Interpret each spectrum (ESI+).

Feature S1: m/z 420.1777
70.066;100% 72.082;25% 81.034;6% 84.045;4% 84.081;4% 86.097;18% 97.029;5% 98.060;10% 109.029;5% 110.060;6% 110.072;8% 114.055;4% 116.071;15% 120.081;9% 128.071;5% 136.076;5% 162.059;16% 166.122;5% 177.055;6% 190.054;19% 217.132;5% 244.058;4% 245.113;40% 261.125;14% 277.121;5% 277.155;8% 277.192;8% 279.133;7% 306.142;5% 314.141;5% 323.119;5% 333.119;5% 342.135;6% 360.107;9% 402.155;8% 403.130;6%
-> Small ions: 120.081 C8H10N+, 116.071 C5H10NO2+, 110.072 C5H8N3+, 98.060 C5H8NO+, 86.097 C5H12N+, 81.034 C5H5O+, 72.082 C4H10N+, 70.066 C4H8N+. Often a marker: 86.097 (leucine or isoleucine immonium), 70.066 (proline immonium); isomers are possible. Retention 8.3 min.

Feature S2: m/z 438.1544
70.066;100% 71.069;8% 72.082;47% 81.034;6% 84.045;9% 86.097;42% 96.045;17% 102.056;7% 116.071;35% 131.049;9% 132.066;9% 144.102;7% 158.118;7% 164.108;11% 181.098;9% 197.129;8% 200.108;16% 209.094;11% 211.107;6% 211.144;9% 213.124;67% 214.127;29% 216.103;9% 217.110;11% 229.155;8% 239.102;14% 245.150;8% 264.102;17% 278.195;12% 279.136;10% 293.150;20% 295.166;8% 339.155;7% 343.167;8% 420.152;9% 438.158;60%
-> Small ions: 164.108 C10H14NO+, 132.066 C5H10NO3+, 116.071 C5H10NO2+, 96.045 C5H6NO+, 86.097 C5H12N+, 84.045 C4H6NO+, 72.082 C4H10N+, 70.066 C4H8N+. Often a marker: 86.097 (leucine or isoleucine immonium), 70.066 (proline immonium); isomers are possible. Retention 8.3 min.

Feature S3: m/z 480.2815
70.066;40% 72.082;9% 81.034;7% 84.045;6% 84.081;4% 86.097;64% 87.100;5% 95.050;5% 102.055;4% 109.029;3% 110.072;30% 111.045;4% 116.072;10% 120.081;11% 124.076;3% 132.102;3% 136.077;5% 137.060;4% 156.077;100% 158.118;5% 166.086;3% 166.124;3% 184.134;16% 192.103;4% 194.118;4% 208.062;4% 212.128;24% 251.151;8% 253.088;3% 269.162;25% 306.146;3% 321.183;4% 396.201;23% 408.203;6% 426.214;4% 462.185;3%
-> Fragment formulas: 156.077 C6H10N3O2+, 110.072 C5H8N3+, 86.097 C5H12N+, 70.066 C4H8N+. Ion formula probably C23H38N5O6+. Estimated probability 0.56. Retention 8.3 min.

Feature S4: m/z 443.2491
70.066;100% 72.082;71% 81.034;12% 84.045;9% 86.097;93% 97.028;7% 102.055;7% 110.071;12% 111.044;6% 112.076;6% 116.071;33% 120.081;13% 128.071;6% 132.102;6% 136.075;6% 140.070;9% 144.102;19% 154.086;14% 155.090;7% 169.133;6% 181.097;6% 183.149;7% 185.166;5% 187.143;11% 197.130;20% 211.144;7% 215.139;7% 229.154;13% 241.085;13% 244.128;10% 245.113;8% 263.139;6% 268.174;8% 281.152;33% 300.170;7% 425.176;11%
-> Small ions: 144.102 C7H14NO2+, 116.071 C5H10NO2+, 102.055 C4H8NO2+, 86.097 C5H12N+, 84.045 C4H6NO+, 81.034 C5H5O+, 72.082 C4H10N+, 70.066 C4H8N+. Often a marker: 86.097 (leucine or isoleucine immonium), 70.066 (proline immonium); isomers are possible. Retention 8.3 min.

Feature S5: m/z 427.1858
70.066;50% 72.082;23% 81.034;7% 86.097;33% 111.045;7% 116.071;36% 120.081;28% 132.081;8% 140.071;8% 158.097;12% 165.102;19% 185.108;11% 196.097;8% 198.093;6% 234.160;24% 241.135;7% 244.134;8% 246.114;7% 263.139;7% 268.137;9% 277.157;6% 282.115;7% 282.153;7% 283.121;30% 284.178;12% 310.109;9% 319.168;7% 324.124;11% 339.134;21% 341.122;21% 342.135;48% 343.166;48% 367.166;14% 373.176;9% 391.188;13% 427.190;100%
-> Mass differences fit C2H4O2 to 367.166. Ion formula probably C23H27N2O6+. This ion alone may not settle the call. Estimated probability 0.58. Retention 8.3 min.

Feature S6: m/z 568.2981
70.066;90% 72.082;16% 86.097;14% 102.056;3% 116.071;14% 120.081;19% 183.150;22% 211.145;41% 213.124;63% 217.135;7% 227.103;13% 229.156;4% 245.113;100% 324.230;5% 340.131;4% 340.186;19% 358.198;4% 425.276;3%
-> Small ions: 120.081 C8H10N+, 116.071 C5H10NO2+, 86.097 C5H12N+, 72.082 C4H10N+, 70.066 C4H8N+. Often a marker: 120.081 (phenylalanine immonium), 70.066 (proline immonium); isomers are possible. Retention 8.3 min.

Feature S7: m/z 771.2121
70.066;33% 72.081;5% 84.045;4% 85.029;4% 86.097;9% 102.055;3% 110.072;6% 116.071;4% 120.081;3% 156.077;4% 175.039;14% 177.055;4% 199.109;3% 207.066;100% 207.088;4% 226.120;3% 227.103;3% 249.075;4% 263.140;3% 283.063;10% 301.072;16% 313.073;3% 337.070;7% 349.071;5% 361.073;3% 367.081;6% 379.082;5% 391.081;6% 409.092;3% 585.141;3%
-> Small ions: 110.072 C5H8N3+, 86.097 C5H12N+, 72.081 C4H10N+, 70.066 C4H8N+. Often a marker: 70.066 (proline immonium); isomers are possible. Retention 8.3 min.

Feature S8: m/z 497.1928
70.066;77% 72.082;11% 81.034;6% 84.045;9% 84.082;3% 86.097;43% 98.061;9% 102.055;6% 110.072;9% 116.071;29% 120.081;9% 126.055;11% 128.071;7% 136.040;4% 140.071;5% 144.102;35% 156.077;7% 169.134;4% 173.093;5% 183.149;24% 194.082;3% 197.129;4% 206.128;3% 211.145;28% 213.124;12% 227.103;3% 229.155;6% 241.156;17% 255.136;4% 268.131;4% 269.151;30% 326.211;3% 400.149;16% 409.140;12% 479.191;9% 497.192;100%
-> Small ions: 144.102 C7H14NO2+, 126.055 C6H8NO2+, 116.071 C5H10NO2+, 110.072 C5H8N3+, 98.061 C5H8NO+, 86.097 C5H12N+, 72.082 C4H10N+, 70.066 C4H8N+. Often a marker: 86.097 (leucine or isoleucine immonium), 70.066 (proline immonium); isomers are possible. Retention 8.3 min.

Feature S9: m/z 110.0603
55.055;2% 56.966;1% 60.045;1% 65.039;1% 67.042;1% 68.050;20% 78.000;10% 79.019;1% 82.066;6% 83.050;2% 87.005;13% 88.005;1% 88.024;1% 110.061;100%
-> Mass differences fit CO to 82.066, C2H2O to 68.050. Ion formula probably C6H8NO+. Estimated probability 0.55. Retention 8.3 min.

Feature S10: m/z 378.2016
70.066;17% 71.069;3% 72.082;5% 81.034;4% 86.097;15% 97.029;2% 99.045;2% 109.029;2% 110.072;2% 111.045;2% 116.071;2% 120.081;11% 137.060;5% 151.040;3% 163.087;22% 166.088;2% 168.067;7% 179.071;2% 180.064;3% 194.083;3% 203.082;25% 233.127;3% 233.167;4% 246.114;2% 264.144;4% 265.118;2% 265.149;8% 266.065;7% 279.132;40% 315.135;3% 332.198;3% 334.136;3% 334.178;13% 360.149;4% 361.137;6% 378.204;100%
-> Ion formula probably C19H28N3O5+. This ion alone may not settle the call. Estimated probability 0.51. Retention 8.3 min.

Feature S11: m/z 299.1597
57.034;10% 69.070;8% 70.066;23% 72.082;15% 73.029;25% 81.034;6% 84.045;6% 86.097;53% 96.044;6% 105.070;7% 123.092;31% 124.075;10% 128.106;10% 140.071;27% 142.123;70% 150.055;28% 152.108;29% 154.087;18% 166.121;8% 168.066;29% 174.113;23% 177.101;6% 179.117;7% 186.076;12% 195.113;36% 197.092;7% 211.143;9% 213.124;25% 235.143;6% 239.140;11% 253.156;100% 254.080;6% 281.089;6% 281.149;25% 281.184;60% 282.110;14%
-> Mass differences fit CH2O2 to 253.156, C2H4O2 to 239.140. Likely formula C14H22N2O5 ([M+H]+, ion C14H23N2O5+). Estimated probability 0.88. Retention 8.3 min.

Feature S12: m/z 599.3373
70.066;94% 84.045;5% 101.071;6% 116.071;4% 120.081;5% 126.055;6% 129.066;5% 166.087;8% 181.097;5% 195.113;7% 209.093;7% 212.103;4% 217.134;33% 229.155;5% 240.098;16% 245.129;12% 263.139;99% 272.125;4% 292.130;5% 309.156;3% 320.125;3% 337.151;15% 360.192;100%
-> Small ions: 126.055 C6H8NO2+, 101.071 C4H9N2O+, 84.045 C4H6NO+, 70.066 C4H8N+. Often a marker: 70.066 (proline immonium); isomers are possible. Retention 8.3 min.

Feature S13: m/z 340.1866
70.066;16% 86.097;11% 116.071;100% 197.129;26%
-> Tentatively CCC(C)C(NC(=O)C1CCC(=O)N1)C(=O)N1CCCC1C(=O)O or a related isomer (C16H25N3O5, [M+H]+). Estimated probability 0.60. Retention 8.3 min.
Chance of each structure for C16H25N3O5 [M+H]+: CCC(C)C(NC(=O)C1CCC(=O)N1)C(=O)N1CCCC1C(=O)O: 60%; CC(C)CC(NC(=O)C1CCC(=O)N1)C(=O)N1CCCC1C(=O)O: 11%; other: 29%

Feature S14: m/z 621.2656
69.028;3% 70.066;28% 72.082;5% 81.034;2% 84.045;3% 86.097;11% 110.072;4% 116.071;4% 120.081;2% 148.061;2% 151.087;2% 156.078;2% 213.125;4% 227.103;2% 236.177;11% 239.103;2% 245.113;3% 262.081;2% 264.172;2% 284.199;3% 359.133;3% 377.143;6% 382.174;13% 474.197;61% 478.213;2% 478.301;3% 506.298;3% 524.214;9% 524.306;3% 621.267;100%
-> Small ions: 116.071 C5H10NO2+, 110.072 C5H8N3+, 86.097 C5H12N+, 84.045 C4H6NO+, 72.082 C4H10N+, 70.066 C4H8N+. Often a marker: 86.097 (leucine or isoleucine immonium), 70.066 (proline immonium); isomers are possible. Retention 8.3 min.

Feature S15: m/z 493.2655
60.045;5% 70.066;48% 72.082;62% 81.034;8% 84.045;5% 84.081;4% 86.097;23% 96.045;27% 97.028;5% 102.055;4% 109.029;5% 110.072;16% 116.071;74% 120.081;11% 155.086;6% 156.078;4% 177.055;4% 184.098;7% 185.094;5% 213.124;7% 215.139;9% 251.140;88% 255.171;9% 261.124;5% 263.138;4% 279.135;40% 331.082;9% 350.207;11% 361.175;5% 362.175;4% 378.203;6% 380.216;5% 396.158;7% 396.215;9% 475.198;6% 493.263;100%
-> Small ions: 120.081 C8H10N+, 116.071 C5H10NO2+, 110.072 C5H8N3+, 96.045 C5H6NO+, 86.097 C5H12N+, 81.034 C5H5O+, 72.082 C4H10N+, 70.066 C4H8N+. Often a marker: 110.072 (histidine immonium), 86.097 (leucine or isoleucine immonium), 70.066 (proline immonium); isomers are possible. Ranked ion formulas (unconfirmed): C24H37N4O7+ 0.15. Retention 8.3 min.

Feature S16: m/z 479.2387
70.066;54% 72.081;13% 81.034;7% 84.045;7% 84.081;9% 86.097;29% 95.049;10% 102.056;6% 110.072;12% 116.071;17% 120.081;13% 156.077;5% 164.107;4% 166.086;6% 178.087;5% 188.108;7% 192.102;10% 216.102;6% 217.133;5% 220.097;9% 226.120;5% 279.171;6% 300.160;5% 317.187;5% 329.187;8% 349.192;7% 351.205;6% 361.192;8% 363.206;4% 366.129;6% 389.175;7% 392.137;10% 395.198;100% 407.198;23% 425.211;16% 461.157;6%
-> Small ions: 120.081 C8H10N+, 116.071 C5H10NO2+, 110.072 C5H8N3+, 95.049 C6H7O+, 86.097 C5H12N+, 84.081 C5H10N+, 72.081 C4H10N+, 70.066 C4H8N+. Often a marker: 86.097 (leucine or isoleucine immonium), 70.066 (proline immonium); isomers are possible. Retention 8.3 min.

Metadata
Source given for the study: cereal vinegar sediment (food)
Acquired on: Q Exactive HF-X
Study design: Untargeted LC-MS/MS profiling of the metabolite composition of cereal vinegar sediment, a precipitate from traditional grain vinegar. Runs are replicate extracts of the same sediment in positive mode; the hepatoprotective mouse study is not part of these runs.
Preparation in this study: 100 mg sediment extracted with 80% methanol containing 2-chlorophenylalanine, bead grinding, ultrasonication, centrifugation, 0.22 um filtration. Vanquish UHPLC, HSS T3 column, Q Exactive HF-X, positive mode, DDA HCD.
This injection: extract: 80% methanol; method: positive mode, HSS T3, Q Exactive HF-X; material: cereal vinegar sediment
Dataset: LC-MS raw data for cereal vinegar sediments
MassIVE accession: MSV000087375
